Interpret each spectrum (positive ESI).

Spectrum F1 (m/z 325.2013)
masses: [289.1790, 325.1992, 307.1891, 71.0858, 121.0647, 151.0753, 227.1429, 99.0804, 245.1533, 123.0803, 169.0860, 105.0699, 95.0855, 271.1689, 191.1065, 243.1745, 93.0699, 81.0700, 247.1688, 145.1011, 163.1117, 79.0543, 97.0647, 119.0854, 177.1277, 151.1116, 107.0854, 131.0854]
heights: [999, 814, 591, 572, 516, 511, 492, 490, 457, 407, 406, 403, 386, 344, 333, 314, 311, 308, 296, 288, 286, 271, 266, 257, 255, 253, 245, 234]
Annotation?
Tentative composition C18H29O5+. (p = 0.82). tR 3.6 min.
Assigned peaks: 71.0858 C5H11+ | 79.0543 C6H7+ | 81.0700 C6H9+ | 93.0699 C7H9+ | 95.0855 C7H11+ | 97.0647 C6H9O+ | 99.0804 C6H11O+ | 105.0699 C8H9+ | 107.0854 C8H11+ | 119.0854 C9H11+ | 123.0803 C8H11O+ | 131.0854 C10H11+ (C8H18O5 lost) | 145.1011 C11H13+ (C7H16O5 lost) | 151.0753 C9H11O2+ (C9H18O3 lost) | 151.1116 C10H15O+ (C8H14O4 lost) | 163.1117 C11H15O+ (C7H14O4 lost) | 169.0860 C9H13O3+ (C9H16O2 lost) | 177.1277 C12H17O+ (C6H12O4 lost) | 191.1065 C12H15O2+ (C6H14O3 lost) | 227.1429 C16H19O+ (C2H10O4 lost) | 243.1745 C17H23O+ (CH6O4 lost) | 245.1533 C16H21O2+ (C2H8O3 lost) | 247.1688 C16H23O2+ (C2H6O3 lost) | 271.1689 C18H23O2+ (3 H2O lost) | 289.1790 C18H25O3+ (2 H2O lost) | 307.1891 C18H27O4+ (H2O lost) | 325.1992 C18H29O5+ (precursor)

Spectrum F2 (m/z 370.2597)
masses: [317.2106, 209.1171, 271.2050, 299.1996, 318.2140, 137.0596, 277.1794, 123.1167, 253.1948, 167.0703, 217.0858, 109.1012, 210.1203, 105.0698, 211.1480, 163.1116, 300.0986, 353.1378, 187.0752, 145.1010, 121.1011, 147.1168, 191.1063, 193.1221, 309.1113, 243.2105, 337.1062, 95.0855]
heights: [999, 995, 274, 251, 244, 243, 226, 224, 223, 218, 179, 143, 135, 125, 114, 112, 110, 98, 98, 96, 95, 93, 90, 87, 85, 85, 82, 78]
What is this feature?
C20H36NO5+; most likely C20H32O5 as [M+NH4]+. No structure assigned. A better scan would help confirm this. (p = 0.72). tR 3.6 min.
Assigned peaks: 95.0855 C7H11+ | 105.0698 C8H9+ | 109.1012 C8H13+ | 121.1011 C9H13+ | 123.1167 C9H15+ | 145.1010 C11H13+ | 147.1168 C11H15+ | 163.1116 C11H15O+ | 167.0703 C9H11O3+ | 187.0752 C12H11O2+ (C8H25NO3 lost) | 191.1063 C12H15O2+ (C8H21NO3 lost) | 193.1221 C12H17O2+ (C8H19NO3 lost) | 209.1171 C12H17O3+ (C8H19NO2 lost) | 243.2105 C18H27+ (C2H9NO5 lost) | 253.1948 C19H25+ (CH11NO5 lost) | 271.2050 C19H27O+ (CH9NO4 lost) | 277.1794 C17H25O3+ (C3H11NO2 lost) | 299.1996 C20H27O2+ (H9NO3 lost) | 317.2106 C20H29O3+ (2 H2O + NH3 lost)

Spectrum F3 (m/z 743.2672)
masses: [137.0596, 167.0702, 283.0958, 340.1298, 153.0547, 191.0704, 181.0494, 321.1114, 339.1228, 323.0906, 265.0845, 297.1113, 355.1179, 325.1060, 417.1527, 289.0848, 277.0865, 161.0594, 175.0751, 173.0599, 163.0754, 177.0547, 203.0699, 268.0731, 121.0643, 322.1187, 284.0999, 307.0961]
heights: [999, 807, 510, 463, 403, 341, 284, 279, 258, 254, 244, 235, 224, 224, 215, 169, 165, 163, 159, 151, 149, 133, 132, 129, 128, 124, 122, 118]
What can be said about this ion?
Tentative composition C41H43O13+. This ion alone may not settle the call. (p = 0.65). tR 3.7 min.
Assigned peaks: 153.0547 C8H9O3+ | 161.0594 C10H9O2+ | 163.0754 C10H11O2+ | 167.0702 C9H11O3+ | 173.0599 C11H9O2+ | 175.0751 C11H11O2+ | 177.0547 C10H9O3+ | 181.0494 C9H9O4+ | 191.0704 C11H11O3+ | 203.0699 C12H11O3+ | 265.0845 C17H13O3+ | 268.0731 C16H12O4+• | 277.0865 C18H13O3+ | 283.0958 C17H15O4+ | 289.0848 C19H13O3+ | 297.1113 C18H17O4+ | 307.0961 C19H15O4+ | 321.1114 C20H17O4+ | 322.1187 C20H18O4+• | 323.0906 C19H15O5+ | 325.1060 C19H17O5+ | 339.1228 C20H19O5+ | 340.1298 C20H20O5+• | 355.1179 C20H19O6+ | 417.1527 C22H25O8+

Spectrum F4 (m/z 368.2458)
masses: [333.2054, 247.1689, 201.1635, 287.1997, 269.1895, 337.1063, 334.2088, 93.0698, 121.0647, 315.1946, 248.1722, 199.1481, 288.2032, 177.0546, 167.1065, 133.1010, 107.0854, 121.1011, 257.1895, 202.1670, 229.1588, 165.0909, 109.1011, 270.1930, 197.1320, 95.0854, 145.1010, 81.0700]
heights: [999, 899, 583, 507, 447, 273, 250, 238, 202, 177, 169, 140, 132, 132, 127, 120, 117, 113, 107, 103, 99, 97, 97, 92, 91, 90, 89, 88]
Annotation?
By mass alone: 145.1010 C11H13+, 133.1010 C10H13+, 121.1011 C9H13+, 109.1011 C8H13+, 107.0854 C8H11+, 95.0854 C7H11+, 93.0698 C7H9+, 81.0700 C6H9+. tR 3.7 min.

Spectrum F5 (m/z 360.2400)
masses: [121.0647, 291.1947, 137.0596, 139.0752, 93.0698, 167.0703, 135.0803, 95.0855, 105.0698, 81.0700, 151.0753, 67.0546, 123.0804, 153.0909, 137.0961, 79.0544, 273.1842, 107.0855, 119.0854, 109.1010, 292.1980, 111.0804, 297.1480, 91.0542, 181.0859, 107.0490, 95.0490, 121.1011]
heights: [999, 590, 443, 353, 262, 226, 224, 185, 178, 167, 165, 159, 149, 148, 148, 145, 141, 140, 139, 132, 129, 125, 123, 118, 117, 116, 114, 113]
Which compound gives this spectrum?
C18H34NO6+; most likely C18H30O6 as [M+NH4]+. No structure assigned. (p = 0.75). tR 3.8 min.
Assigned peaks: 67.0546 C5H7+ | 79.0544 C6H7+ | 81.0700 C6H9+ | 91.0542 C7H7+ | 93.0698 C7H9+ | 95.0490 C6H7O+ | 95.0855 C7H11+ | 105.0698 C8H9+ | 107.0490 C7H7O+ | 107.0855 C8H11+ | 109.1010 C8H13+ | 111.0804 C7H11O+ | 119.0854 C9H11+ | 121.1011 C9H13+ | 123.0804 C8H11O+ | 135.0803 C9H11O+ | 137.0961 C9H13O+ | 139.0752 C8H11O2+ | 151.0753 C9H11O2+ | 153.0909 C9H13O2+ | 167.0703 C9H11O3+ (C9H23NO3 lost) | 181.0859 C10H13O3+ (C8H21NO3 lost)

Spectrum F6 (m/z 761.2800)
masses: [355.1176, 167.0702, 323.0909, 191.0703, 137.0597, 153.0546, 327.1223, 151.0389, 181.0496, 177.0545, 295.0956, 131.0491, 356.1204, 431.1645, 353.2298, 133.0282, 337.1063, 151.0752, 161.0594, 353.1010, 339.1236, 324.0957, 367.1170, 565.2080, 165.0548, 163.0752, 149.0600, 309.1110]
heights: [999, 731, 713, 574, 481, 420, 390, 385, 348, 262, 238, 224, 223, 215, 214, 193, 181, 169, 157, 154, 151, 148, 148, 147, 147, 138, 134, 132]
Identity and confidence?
C41H45O14+; most likely C41H44O14 as [M+H]+. No structure assigned. (p = 0.77). tR 3.8 min.
Assigned peaks: 131.0491 C9H7O+ | 133.0282 C8H5O2+ | 149.0600 C9H9O2+ | 151.0389 C8H7O3+ | 151.0752 C9H11O2+ | 153.0546 C8H9O3+ | 161.0594 C10H9O2+ | 163.0752 C10H11O2+ | 165.0548 C9H9O3+ | 167.0702 C9H11O3+ | 177.0545 C10H9O3+ | 181.0496 C9H9O4+ | 191.0703 C11H11O3+ | 295.0956 C18H15O4+ | 309.1110 C19H17O4+ | 323.0909 C19H15O5+ | 327.1223 C19H19O5+ | 337.1063 C20H17O5+ | 339.1236 C20H19O5+ | 353.1010 C20H17O6+ | 355.1176 C20H19O6+ | 367.1170 C21H19O6+ | 431.1645 C30H23O3+ | 565.2080 C31H33O10+ (C10H12O4 lost)

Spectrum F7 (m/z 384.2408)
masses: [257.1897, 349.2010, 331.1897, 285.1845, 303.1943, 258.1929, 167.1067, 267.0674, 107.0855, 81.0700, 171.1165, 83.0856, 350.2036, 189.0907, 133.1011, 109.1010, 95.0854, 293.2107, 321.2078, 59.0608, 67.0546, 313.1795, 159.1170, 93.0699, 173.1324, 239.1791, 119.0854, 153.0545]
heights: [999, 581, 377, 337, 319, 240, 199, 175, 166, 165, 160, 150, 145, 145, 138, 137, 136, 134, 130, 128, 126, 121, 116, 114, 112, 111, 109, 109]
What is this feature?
By mass alone: 173.1324 C13H17+, 171.1165 C13H15+, 159.1170 C12H15+, 153.0545 C8H9O3+, 133.1011 C10H13+, 119.0854 C9H11+, 109.1010 C8H13+, 107.0855 C8H11+, 95.0854 C7H11+, 93.0699 C7H9+, 83.0856 C6H11+, 81.0700 C6H9+, 67.0546 C5H7+, 59.0608 C2H7N2+. tR 3.8 min.

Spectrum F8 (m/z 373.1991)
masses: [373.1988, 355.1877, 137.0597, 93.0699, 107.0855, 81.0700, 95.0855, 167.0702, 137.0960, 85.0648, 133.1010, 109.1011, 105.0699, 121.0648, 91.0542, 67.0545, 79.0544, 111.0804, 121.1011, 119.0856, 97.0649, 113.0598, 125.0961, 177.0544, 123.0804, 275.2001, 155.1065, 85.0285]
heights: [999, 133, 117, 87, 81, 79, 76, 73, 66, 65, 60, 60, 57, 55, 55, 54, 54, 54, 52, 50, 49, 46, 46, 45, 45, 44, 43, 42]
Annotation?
C20H30NaO5+; most likely C20H30O5 as [M+Na]+. No structure assigned. A better scan would help confirm this. (p = 0.80). tR 3.9 min.
Assigned peaks: 67.0545 C5H7+ | 79.0544 C6H7+ | 81.0700 C6H9+ | 85.0285 C4H5O2+ | 85.0648 C5H9O+ | 91.0542 C7H7+ | 93.0699 C7H9+ | 95.0855 C7H11+ | 97.0649 C6H9O+ | 105.0699 C8H9+ | 107.0855 C8H11+ | 109.1011 C8H13+ | 111.0804 C7H11O+ | 113.0598 C6H9O2+ | 119.0856 C9H11+ | 121.1011 C9H13+ | 123.0804 C8H11O+ | 125.0961 C8H13O+ | 133.1010 C10H13+ | 137.0960 C9H13O+ | 155.1065 C9H15O2+ | 167.0702 C9H11O3+ | 177.0544 C10H9O3+ (C10H21NaO2 lost) | 275.2001 C18H27O2+ (C2H3NaO3 lost) | 355.1877 C20H28NaO4+ (H2O lost) | 373.1988 C20H30NaO5+ (precursor)

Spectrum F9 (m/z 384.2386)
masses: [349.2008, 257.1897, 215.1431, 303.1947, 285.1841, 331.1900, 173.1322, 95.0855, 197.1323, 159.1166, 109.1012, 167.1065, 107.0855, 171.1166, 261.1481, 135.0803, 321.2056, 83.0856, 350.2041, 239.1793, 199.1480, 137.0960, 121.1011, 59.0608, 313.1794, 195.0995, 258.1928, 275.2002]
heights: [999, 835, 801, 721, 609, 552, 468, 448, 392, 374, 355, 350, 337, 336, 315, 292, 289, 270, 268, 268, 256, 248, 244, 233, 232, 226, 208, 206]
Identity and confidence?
Tentative composition C20H34NO6+. A better scan would help confirm this. (p = 0.82). tR 4.0 min.
Assigned peaks: 83.0856 C6H11+ | 95.0855 C7H11+ | 107.0855 C8H11+ | 109.1012 C8H13+ | 121.1011 C9H13+ | 135.0803 C9H11O+ | 137.0960 C9H13O+ | 159.1166 C12H15+ | 167.1065 C10H15O2+ | 171.1166 C13H15+ | 173.1322 C13H17+ | 197.1323 C15H17+ (C5H17NO6 lost) | 199.1480 C15H19+ (C5H15NO6 lost) | 239.1793 C18H23+ (C2H11NO6 lost) | 257.1897 C18H25O+ (C2H9NO5 lost) | 275.2002 C18H27O2+ (C2H7NO4 lost) | 285.1841 C19H25O2+ (CH9NO4 lost) | 303.1947 C19H27O3+ (CH7NO3 lost) | 313.1794 C20H25O3+ (H9NO3 lost) | 321.2056 C19H29O4+ (CH5NO2 lost) | 331.1900 C20H27O4+ (2 H2O + NH3 lost) | 349.2008 C20H29O5+ (H2O + NH3 lost)

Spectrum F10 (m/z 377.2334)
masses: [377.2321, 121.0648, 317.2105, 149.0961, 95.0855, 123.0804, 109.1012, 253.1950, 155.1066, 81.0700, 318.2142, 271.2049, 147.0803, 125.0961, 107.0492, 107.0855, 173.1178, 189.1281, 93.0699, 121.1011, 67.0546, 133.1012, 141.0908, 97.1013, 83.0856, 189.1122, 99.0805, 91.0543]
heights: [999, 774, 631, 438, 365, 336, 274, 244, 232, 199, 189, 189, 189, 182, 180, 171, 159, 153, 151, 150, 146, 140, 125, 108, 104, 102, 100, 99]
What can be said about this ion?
Tentative composition C22H33O5+. (p = 0.75). tR 4.1 min.
Assigned peaks: 67.0546 C5H7+ | 81.0700 C6H9+ | 83.0856 C6H11+ | 91.0543 C7H7+ | 93.0699 C7H9+ | 95.0855 C7H11+ | 97.1013 C7H13+ | 99.0805 C6H11O+ | 107.0492 C7H7O+ | 107.0855 C8H11+ | 109.1012 C8H13+ | 121.1011 C9H13+ | 123.0804 C8H11O+ | 125.0961 C8H13O+ | 133.1012 C10H13+ | 141.0908 C8H13O2+ | 147.0803 C10H11O+ | 149.0961 C10H13O+ | 155.1066 C9H15O2+ | 173.1178 C9H17O3+ | 189.1122 C9H17O4+ (C13H16O lost) | 189.1281 C13H17O+ (C9H16O4 lost) | 253.1950 C19H25+ (C3H8O5 lost) | 271.2049 C19H27O+ (C3H6O4 lost) | 317.2105 C20H29O3+ (C2H4O2 lost) | 377.2321 C22H33O5+ (precursor)

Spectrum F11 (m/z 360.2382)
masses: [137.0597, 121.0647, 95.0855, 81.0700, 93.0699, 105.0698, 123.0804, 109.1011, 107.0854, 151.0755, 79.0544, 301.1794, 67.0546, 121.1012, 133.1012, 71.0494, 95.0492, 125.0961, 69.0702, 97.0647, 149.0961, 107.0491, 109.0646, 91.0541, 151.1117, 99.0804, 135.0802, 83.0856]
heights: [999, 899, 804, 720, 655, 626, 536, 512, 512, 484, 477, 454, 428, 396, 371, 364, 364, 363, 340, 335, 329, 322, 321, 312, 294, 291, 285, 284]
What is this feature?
Tentative composition C18H34NO6+. This ion alone may not settle the call. (p = 0.74). tR 4.2 min.
Assigned peaks: 67.0546 C5H7+ | 69.0702 C5H9+ | 71.0494 C4H7O+ | 79.0544 C6H7+ | 81.0700 C6H9+ | 83.0856 C6H11+ | 91.0541 C7H7+ | 93.0699 C7H9+ | 95.0492 C6H7O+ | 95.0855 C7H11+ | 97.0647 C6H9O+ | 99.0804 C6H11O+ | 105.0698 C8H9+ | 107.0491 C7H7O+ | 107.0854 C8H11+ | 109.0646 C7H9O+ | 109.1011 C8H13+ | 121.1012 C9H13+ | 123.0804 C8H11O+ | 125.0961 C8H13O+ | 133.1012 C10H13+ | 135.0802 C9H11O+ | 149.0961 C10H13O+ | 151.0755 C9H11O2+ | 151.1117 C10H15O+

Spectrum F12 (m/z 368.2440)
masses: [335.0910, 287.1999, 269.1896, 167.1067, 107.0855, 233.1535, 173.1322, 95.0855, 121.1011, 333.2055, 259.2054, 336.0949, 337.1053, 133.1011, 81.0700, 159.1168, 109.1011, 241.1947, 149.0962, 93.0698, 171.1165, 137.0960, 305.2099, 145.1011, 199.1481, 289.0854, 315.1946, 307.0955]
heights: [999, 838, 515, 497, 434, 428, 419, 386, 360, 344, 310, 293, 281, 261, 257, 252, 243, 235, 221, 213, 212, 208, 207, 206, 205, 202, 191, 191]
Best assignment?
Tentative composition C20H34NO5+. (p = 0.74). tR 4.3 min.
Assigned peaks: 81.0700 C6H9+ | 93.0698 C7H9+ | 95.0855 C7H11+ | 107.0855 C8H11+ | 109.1011 C8H13+ | 121.1011 C9H13+ | 133.1011 C10H13+ | 137.0960 C9H13O+ | 145.1011 C11H13+ | 149.0962 C10H13O+ | 159.1168 C12H15+ | 167.1067 C10H15O2+ | 171.1165 C13H15+ (C7H19NO5 lost) | 173.1322 C13H17+ (C7H17NO5 lost) | 199.1481 C15H19+ (C5H15NO5 lost) | 233.1535 C15H21O2+ (C5H13NO3 lost) | 241.1947 C18H25+ (C2H9NO5 lost) | 259.2054 C18H27O+ (C2H7NO4 lost) | 269.1896 C19H25O+ (CH9NO4 lost) | 287.1999 C19H27O2+ (CH7NO3 lost) | 305.2099 C19H29O3+ (CH5NO2 lost) | 315.1946 C20H27O3+ (2 H2O + NH3 lost) | 333.2055 C20H29O4+ (H2O + NH3 lost)

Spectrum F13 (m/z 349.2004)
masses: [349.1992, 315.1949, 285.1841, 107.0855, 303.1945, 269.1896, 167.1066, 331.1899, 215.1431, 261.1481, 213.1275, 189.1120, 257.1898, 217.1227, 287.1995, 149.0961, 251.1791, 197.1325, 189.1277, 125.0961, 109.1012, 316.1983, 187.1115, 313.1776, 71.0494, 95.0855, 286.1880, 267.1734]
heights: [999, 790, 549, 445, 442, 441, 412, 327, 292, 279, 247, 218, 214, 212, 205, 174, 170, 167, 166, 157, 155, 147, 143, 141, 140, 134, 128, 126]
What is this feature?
Composition C20H29O5+; not identified further. (p = 1.00). tR 4.4 min.
Assigned peaks: 71.0494 C4H7O+ | 95.0855 C7H11+ | 107.0855 C8H11+ | 109.1012 C8H13+ | 125.0961 C8H13O+ | 149.0961 C10H13O+ | 167.1066 C10H15O2+ (C10H14O3 lost) | 187.1115 C13H15O+ (C7H14O4 lost) | 189.1120 C9H17O4+ (C11H12O lost) | 189.1277 C13H17O+ (C7H12O4 lost) | 197.1325 C15H17+ (C5H12O5 lost) | 213.1275 C15H17O+ (C5H12O4 lost) | 215.1431 C15H19O+ (C5H10O4 lost) | 217.1227 C14H17O2+ (C6H12O3 lost) | 251.1791 C19H23+ (CH6O5 lost) | 257.1898 C18H25O+ (C2H4O4 lost) | 261.1481 C16H21O3+ (C4H8O2 lost) | 267.1734 C19H23O+ (CH6O4 lost) | 269.1896 C19H25O+ (CH4O4 lost) | 285.1841 C19H25O2+ (CH2O2 + H2O lost) | 287.1995 C19H27O2+ (CH2O3 lost) | 303.1945 C19H27O3+ (CH2O2 lost) | 331.1899 C20H27O4+ (H2O lost) | 349.1992 C20H29O5+ (precursor)

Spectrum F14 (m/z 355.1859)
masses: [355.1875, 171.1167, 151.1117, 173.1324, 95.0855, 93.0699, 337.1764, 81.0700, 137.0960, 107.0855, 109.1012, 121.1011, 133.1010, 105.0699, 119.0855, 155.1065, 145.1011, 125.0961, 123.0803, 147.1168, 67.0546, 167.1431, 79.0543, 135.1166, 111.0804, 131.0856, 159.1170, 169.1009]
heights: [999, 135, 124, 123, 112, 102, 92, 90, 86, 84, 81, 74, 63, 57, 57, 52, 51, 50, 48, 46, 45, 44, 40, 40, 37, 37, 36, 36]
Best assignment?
Tentative composition C20H28NaO4+. (p = 0.78). tR 4.6 min.
Assigned peaks: 67.0546 C5H7+ | 79.0543 C6H7+ | 81.0700 C6H9+ | 93.0699 C7H9+ | 95.0855 C7H11+ | 105.0699 C8H9+ | 107.0855 C8H11+ | 109.1012 C8H13+ | 111.0804 C7H11O+ | 119.0855 C9H11+ | 121.1011 C9H13+ | 123.0803 C8H11O+ | 125.0961 C8H13O+ | 131.0856 C10H11+ | 133.1010 C10H13+ | 135.1166 C10H15+ | 137.0960 C9H13O+ | 145.1011 C11H13+ | 147.1168 C11H15+ | 151.1117 C10H15O+ | 155.1065 C9H15O2+ | 159.1170 C12H15+ (C8H13NaO4 lost) | 167.1431 C11H19O+ (C9H9NaO3 lost) | 169.1009 C13H13+ (C7H15NaO4 lost) | 171.1167 C13H15+ (C7H13NaO4 lost) | 173.1324 C13H17+ (C7H11NaO4 lost) | 337.1764 C20H26NaO3+ (H2O lost) | 355.1875 C20H28NaO4+ (precursor)

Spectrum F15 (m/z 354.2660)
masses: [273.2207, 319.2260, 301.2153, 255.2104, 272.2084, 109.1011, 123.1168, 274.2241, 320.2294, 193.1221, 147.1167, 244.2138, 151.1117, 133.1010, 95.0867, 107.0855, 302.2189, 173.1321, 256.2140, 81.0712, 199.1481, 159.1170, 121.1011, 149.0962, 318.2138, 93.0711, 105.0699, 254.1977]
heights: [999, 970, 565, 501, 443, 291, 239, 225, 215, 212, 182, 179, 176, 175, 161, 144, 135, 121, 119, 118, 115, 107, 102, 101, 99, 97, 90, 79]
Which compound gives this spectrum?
By mass alone: 151.1117 C10H15O+, 149.0962 C10H13O+, 147.1167 C11H15+, 133.1010 C10H13+, 123.1168 C9H15+, 121.1011 C9H13+, 109.1011 C8H13+, 107.0855 C8H11+, 105.0699 C8H9+. tR 4.6 min.

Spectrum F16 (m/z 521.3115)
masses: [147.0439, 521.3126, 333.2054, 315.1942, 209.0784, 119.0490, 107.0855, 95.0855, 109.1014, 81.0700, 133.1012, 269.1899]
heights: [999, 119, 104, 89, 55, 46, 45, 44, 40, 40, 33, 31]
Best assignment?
Ranked ion formulas (unconfirmed): C29H45O8+ 0.34; C30H41N4O4+ 0.09. tR 4.6 min.

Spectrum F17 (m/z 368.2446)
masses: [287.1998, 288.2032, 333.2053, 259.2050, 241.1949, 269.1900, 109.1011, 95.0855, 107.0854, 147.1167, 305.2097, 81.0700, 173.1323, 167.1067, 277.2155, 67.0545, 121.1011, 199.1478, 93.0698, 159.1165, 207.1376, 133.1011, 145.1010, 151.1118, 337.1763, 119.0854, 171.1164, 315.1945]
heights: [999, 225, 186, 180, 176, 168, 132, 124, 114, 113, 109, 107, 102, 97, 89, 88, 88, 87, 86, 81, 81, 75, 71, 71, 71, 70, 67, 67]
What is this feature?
Tentative composition C20H34NO5+. A better scan would help confirm this. (p = 0.66). tR 4.6 min.
Assigned peaks: 67.0545 C5H7+ | 81.0700 C6H9+ | 93.0698 C7H9+ | 95.0855 C7H11+ | 107.0854 C8H11+ | 109.1011 C8H13+ | 119.0854 C9H11+ | 121.1011 C9H13+ | 133.1011 C10H13+ | 145.1010 C11H13+ | 147.1167 C11H15+ | 151.1118 C10H15O+ | 159.1165 C12H15+ | 167.1067 C10H15O2+ | 171.1164 C13H15+ (C7H19NO5 lost) | 173.1323 C13H17+ (C7H17NO5 lost) | 199.1478 C15H19+ (C5H15NO5 lost) | 207.1376 C13H19O2+ (C7H15NO3 lost) | 241.1949 C18H25+ (C2H9NO5 lost) | 259.2050 C18H27O+ (C2H7NO4 lost) | 269.1900 C19H25O+ (CH9NO4 lost) | 277.2155 C18H29O2+ (C2H5NO3 lost) | 287.1998 C19H27O2+ (CH7NO3 lost) | 305.2097 C19H29O3+ (CH5NO2 lost) | 315.1945 C20H27O3+ (2 H2O + NH3 lost) | 333.2053 C20H29O4+ (H2O + NH3 lost)

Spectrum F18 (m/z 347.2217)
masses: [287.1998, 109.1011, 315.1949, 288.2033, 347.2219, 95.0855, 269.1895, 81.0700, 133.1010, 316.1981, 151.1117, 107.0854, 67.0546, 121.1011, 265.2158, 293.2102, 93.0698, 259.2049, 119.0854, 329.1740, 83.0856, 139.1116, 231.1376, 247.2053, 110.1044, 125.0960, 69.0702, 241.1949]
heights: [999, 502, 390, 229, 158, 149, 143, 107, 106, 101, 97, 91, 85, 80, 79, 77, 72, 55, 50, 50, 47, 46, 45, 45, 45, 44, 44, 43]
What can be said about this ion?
C21H31O4+; most likely C21H30O4 as [M+H]+. No structure assigned. (p = 0.82). tR 4.7 min.
Assigned peaks: 67.0546 C5H7+ | 69.0702 C5H9+ | 81.0700 C6H9+ | 83.0856 C6H11+ | 93.0698 C7H9+ | 95.0855 C7H11+ | 107.0854 C8H11+ | 109.1011 C8H13+ | 119.0854 C9H11+ | 121.1011 C9H13+ | 125.0960 C8H13O+ | 133.1010 C10H13+ | 139.1116 C9H15O+ | 151.1117 C10H15O+ (C11H16O3 lost) | 231.1376 C15H19O2+ (C6H12O2 lost) | 241.1949 C18H25+ (C3H6O4 lost) | 247.2053 C17H27O+ (C4H4O3 lost) | 259.2049 C18H27O+ (C3H4O3 lost) | 265.2158 C17H29O2+ (C4H2O2 lost) | 269.1895 C19H25O+ (C2H6O3 lost) | 287.1998 C19H27O2+ (C2H4O2 lost) | 293.2102 C18H29O3+ (C3H2O lost) | 315.1949 C20H27O3+ (CH4O lost) | 347.2219 C21H31O4+ (precursor)

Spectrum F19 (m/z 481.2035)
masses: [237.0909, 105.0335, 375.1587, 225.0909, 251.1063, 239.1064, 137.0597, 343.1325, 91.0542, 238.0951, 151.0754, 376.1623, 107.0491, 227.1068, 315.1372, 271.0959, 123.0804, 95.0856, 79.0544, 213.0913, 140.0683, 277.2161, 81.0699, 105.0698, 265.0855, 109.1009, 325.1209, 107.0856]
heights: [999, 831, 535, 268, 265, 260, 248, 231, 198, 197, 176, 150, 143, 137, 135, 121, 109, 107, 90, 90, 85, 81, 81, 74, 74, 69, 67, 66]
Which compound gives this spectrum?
C31H29O5+; most likely C31H28O5 as [M+H]+. No structure assigned. (p = 0.77). tR 4.7 min.
Assigned peaks: 79.0544 C6H7+ | 81.0699 C6H9+ | 91.0542 C7H7+ | 95.0856 C7H11+ | 105.0335 C7H5O+ | 105.0698 C8H9+ | 107.0491 C7H7O+ | 107.0856 C8H11+ | 109.1009 C8H13+ | 123.0804 C8H11O+ | 151.0754 C9H11O2+ | 213.0913 C14H13O2+ | 225.0909 C15H13O2+ | 227.1068 C15H15O2+ | 237.0909 C16H13O2+ | 239.1064 C16H15O2+ | 251.1063 C17H15O2+ | 265.0855 C17H13O3+ | 271.0959 C16H15O4+ | 315.1372 C22H19O2+ (C9H10O3 lost) | 325.1209 C23H17O2+ (C8H12O3 lost) | 343.1325 C23H19O3+ (C8H10O2 lost) | 375.1587 C24H23O4+ (C7H6O lost)

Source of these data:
Source: Mus musculus
MS platform: Q Exactive
Study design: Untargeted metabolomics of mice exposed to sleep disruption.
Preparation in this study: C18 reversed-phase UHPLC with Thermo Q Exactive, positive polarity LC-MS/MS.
Strain: C57BL/6N
Treatment: sleep disruption (group not specified)
Method: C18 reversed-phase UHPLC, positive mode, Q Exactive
Project: ONR MouseStudy
Keywords: Sleep disruption
